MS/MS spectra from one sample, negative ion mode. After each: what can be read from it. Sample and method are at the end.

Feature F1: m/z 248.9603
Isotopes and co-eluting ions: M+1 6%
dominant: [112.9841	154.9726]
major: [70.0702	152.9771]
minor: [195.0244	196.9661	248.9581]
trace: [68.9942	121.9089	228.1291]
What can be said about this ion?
Likely inorganic or metal-containing ion. RT = 15.3 min Energy setting: 21.5.

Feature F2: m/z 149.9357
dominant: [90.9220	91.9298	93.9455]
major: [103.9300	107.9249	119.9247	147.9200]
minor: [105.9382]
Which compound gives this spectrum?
Likely inorganic or metal-containing ion. RT = 15.3 min Energy setting: 21.5.

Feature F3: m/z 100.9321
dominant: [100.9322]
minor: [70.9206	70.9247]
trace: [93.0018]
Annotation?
Likely inorganic or metal-containing ion. RT = 15.3 min Energy setting: 21.5.

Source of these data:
Species: Solanum lycopersicum
Mass spectrometer: Thermo Q Exactive Plus Orbitrap
Study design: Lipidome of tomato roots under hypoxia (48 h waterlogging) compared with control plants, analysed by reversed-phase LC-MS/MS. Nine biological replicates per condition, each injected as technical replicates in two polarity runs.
Sample metadata: material: roots; method: C30 reversed phase, negative mode; treatment: hypoxia (48 h waterlogging); strain: Moneymaker; extract: isopropanol/chloroform/methanol lipid extraction
Title: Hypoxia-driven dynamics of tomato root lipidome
